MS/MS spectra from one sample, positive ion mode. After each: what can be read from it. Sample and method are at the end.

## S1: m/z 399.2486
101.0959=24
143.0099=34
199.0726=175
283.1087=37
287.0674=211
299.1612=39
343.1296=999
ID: Composition C18H40O7P+; not identified further. Much of the strong signal is not assigned to this ion. It comes off at 11.3 min.

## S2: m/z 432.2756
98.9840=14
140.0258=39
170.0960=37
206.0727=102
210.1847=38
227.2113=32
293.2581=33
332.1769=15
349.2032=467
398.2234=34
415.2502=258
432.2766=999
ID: Mass differences fit NH3 to 415.2502. Tentative formulas, best first: C25H39ClN3O+ (score 0.76, explains 88%). The first would be C25H38ClN3O as [M+H]+. If C25H39ClN3O+: fragment formulas: 415.2502 C25H36ClN2O+, 349.2032 C20H30ClN2O+, 293.2581 C18H33N2O+, 227.2113 C13H27N2O+, 210.1847 C13H24NO+, 206.0727 C12H13ClN+, 170.0960 C12H12N+, 140.0258 C7H7ClN+. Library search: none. It comes off at 11.5 min.

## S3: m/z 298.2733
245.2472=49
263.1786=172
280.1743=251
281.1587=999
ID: Tentative composition C18H36NO2+. A better scan would help confirm this. Much of the strong signal is not assigned to this ion. It comes off at 12.1 min.

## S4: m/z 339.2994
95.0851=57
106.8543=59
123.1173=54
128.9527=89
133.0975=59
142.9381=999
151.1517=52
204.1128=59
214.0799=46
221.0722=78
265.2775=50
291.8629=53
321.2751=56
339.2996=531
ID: Low-mass fragments fit 123.1173 C9H15+, 95.0851 C7H11+. Formula: undetermined. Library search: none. It comes off at 12.3 min.

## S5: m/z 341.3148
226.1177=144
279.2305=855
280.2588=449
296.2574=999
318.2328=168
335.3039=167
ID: Tentative composition C20H41N2O2+. A better scan would help confirm this. It comes off at 12.6 min.

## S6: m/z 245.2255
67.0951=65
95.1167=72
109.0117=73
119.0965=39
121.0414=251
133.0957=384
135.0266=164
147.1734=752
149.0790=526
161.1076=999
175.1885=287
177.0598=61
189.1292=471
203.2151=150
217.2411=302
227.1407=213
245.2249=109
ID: Composition C18H29+; not identified further. A better scan would help confirm this. Much of the strong signal is not assigned to this ion. It comes off at 13.5 min.

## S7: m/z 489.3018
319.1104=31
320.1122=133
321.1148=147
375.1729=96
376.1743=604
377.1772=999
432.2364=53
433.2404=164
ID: Tentative composition C29H44O4P+. What was isolated is the M+2 isotope of that ion. It comes off at 13.6 min.

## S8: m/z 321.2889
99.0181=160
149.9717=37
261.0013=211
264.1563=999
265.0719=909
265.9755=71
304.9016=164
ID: Tentative composition C20H37N2O+. Another ion of the same compound would help confirm this. Much of the strong signal is not assigned to this ion. It comes off at 14.9 min.

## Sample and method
Organism or sample type: Mus musculus
Acquired on: LTQ Orbitrap Velos
Material: brain cortex
Extract: MPLEx chloroform/methanol, lipid phase
Method: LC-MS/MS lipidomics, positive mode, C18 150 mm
Treatment: West Nile virus E218A mutant
Time: 4 days
Strain: C57BL/6J
Study: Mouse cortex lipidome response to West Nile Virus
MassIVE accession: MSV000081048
